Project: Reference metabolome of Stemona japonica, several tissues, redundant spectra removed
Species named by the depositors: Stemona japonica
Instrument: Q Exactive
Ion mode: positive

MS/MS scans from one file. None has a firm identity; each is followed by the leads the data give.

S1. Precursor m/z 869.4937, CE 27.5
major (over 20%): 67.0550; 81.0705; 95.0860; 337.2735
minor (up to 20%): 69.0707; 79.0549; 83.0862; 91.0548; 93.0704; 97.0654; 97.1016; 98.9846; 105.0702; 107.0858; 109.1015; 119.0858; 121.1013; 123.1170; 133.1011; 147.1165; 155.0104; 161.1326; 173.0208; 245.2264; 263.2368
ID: By mass alone: 109.1015 C8H13+, 95.0860 C7H11+, 93.0704 C7H9+, 83.0862 C6H11+. No confident formula. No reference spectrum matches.

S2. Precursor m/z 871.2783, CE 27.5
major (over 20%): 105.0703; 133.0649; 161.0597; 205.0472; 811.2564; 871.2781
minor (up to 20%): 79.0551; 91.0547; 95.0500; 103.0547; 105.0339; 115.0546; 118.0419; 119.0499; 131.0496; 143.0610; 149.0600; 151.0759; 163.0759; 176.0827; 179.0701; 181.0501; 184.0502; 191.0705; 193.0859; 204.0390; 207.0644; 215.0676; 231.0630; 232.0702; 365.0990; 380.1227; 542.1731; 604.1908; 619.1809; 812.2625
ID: Neutral losses: C2H4O2 to 811.2564. By mass alone: 115.0546 C9H7+, 105.0703 C8H9+, 103.0547 C8H7+. No confident formula. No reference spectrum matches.

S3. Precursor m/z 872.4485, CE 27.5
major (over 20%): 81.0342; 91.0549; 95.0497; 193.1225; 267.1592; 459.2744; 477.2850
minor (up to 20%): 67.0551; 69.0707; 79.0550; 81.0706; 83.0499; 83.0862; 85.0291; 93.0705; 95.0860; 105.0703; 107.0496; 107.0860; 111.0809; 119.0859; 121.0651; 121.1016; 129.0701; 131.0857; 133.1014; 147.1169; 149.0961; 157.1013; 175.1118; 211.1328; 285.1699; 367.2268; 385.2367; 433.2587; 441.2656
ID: By mass alone: 157.1013 C12H13+, 131.0857 C10H11+, 129.0701 C10H9+, 119.0859 C9H11+, 105.0703 C8H9+, 95.0497 C6H7O+, 93.0705 C7H9+, 91.0549 C7H7+. No confident formula. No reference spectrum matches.

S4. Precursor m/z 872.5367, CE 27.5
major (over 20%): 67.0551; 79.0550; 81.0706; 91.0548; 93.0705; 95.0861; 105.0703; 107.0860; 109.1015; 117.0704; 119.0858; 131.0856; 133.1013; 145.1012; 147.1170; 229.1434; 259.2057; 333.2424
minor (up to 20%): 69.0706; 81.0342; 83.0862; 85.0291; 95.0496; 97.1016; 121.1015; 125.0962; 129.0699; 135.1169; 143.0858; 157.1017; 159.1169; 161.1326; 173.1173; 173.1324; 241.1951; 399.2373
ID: By mass alone: 133.1013 C10H13+, 119.0858 C9H11+, 109.1015 C8H13+, 107.0860 C8H11+, 105.0703 C8H9+, 95.0861 C7H11+, 93.0705 C7H9+, 91.0548 C7H7+. No confident formula. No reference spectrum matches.

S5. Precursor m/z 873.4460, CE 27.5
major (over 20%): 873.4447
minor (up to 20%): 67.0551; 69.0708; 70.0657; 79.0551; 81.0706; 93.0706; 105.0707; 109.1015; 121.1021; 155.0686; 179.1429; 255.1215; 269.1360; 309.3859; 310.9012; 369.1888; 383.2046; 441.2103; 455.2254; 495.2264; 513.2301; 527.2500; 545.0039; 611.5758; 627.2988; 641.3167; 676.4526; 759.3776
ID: By mass alone: 109.1015 C8H13+, 70.0657 C4H8N+. No confident formula. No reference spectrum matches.

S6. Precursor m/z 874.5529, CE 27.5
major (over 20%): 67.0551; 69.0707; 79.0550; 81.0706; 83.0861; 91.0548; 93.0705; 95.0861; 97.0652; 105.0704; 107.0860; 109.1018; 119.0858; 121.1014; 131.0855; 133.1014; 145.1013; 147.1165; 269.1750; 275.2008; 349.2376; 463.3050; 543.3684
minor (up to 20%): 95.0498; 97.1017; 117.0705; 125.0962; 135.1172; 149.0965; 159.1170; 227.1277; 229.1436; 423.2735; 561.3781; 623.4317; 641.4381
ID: By mass alone: 133.1014 C10H13+, 119.0858 C9H11+, 109.1018 C8H13+, 107.0860 C8H11+, 105.0704 C8H9+, 95.0861 C7H11+, 93.0705 C7H9+, 91.0548 C7H7+. No confident formula. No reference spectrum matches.

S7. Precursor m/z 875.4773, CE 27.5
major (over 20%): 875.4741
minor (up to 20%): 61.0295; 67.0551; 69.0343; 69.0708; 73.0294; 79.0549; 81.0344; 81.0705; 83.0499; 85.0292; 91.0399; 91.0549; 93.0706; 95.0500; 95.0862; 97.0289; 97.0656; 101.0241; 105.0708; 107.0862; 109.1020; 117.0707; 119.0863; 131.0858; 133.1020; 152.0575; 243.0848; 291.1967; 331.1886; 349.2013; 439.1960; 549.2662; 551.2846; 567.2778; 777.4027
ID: By mass alone: 131.0858 C10H11+, 107.0862 C8H11+, 97.0289 C5H5O2+, 81.0705 C6H9+. No confident formula. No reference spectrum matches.

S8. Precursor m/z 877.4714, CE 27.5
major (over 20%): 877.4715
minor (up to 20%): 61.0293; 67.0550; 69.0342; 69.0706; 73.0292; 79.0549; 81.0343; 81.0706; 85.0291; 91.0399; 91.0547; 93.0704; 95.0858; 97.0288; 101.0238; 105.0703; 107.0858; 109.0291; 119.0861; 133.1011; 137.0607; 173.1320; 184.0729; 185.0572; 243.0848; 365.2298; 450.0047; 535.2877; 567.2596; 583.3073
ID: By mass alone: 105.0703 C8H9+, 101.0238 C4H5O3+, 97.0288 C5H5O2+, 95.0858 C7H11+, 93.0704 C7H9+, 91.0547 C7H7+, 85.0291 C4H5O2+, 79.0549 C6H7+. No confident formula. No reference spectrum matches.

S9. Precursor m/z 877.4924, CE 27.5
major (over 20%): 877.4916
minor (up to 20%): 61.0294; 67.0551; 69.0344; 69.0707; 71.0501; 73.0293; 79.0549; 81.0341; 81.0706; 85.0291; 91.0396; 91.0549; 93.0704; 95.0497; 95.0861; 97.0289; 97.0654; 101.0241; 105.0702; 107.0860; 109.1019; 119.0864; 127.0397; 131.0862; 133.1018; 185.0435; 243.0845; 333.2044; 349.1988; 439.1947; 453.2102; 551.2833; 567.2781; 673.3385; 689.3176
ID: By mass alone: 107.0860 C8H11+, 97.0654 C6H9O+, 97.0289 C5H5O2+, 95.0861 C7H11+, 95.0497 C6H7O+, 93.0704 C7H9+, 91.0396 C3H7O3+, 81.0341 C5H5O+. No confident formula. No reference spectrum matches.

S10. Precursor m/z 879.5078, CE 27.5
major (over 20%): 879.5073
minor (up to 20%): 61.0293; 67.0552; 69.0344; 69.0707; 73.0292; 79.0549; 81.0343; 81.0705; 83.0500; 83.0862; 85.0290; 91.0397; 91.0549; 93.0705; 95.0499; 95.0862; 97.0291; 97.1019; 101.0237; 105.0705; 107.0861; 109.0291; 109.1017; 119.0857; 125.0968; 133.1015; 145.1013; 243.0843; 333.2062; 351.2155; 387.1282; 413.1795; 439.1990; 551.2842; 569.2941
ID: Likely formula C45H76O15 ([M+Na]+, ion C45H76NaO15+).

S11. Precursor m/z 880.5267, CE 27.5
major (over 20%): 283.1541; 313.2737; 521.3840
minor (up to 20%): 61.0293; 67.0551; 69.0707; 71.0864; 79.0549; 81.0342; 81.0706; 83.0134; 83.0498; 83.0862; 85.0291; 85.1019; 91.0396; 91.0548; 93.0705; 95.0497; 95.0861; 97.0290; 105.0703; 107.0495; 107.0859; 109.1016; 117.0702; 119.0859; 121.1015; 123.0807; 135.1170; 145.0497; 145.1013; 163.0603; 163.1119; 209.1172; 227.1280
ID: Likely formula C43H74O17 ([M+NH4]+, ion C43H78NO17+).

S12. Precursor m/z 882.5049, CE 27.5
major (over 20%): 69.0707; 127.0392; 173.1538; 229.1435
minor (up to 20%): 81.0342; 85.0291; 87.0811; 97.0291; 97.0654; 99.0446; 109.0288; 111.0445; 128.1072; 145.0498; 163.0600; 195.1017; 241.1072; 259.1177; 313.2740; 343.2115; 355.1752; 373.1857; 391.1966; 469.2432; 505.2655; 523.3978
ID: By mass alone: 173.1538 C10H21O2+, 127.0392 C6H7O3+, 109.0288 C6H5O2+, 99.0446 C5H7O2+, 87.0811 C5H11O+. No confident formula. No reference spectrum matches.

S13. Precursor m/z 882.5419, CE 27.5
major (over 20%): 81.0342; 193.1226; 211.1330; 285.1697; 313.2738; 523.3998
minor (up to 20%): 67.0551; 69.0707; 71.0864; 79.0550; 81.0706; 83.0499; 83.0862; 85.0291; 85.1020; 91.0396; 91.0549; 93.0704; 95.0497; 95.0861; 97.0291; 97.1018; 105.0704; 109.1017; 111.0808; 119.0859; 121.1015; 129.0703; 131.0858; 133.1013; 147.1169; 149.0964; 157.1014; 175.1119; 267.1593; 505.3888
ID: Likely formula C43H76O17 ([M+NH4]+, ion C43H80NO17+).

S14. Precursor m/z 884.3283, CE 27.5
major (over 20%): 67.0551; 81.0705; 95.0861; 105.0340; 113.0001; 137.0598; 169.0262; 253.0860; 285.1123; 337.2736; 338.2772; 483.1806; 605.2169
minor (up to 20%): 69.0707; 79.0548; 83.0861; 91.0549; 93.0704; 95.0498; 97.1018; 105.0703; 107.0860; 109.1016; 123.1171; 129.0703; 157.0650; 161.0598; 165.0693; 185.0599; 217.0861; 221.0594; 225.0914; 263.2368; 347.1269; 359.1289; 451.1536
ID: By mass alone: 129.0703 C10H9+, 109.1016 C8H13+, 105.0703 C8H9+, 95.0861 C7H11+, 95.0498 C6H7O+, 93.0704 C7H9+, 83.0861 C6H11+, 79.0548 C6H7+. No confident formula. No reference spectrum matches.

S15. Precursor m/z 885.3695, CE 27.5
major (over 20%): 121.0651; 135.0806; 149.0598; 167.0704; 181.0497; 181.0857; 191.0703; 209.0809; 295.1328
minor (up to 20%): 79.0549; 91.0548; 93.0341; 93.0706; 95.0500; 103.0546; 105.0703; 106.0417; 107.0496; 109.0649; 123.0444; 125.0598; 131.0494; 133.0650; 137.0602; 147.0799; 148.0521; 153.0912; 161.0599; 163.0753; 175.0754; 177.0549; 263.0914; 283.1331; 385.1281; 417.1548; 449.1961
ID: By mass alone: 153.0912 C9H13O2+, 135.0806 C9H11O+, 121.0651 C8H9O+, 107.0496 C7H7O+, 105.0703 C8H9+, 103.0546 C8H7+, 93.0341 C6H5O+, 91.0548 C7H7+. No confident formula. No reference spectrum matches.

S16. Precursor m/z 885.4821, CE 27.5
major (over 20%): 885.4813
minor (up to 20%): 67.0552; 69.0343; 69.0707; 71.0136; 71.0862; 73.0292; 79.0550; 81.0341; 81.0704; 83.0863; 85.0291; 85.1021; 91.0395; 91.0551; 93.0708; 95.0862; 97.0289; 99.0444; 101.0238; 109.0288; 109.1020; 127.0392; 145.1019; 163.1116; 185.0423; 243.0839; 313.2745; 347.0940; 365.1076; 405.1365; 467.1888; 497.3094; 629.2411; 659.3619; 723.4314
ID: Neutral losses: C6H10O5 to 723.4314. Likely formula C43H74O17 ([M+Na]+, ion C43H74NaO17+).
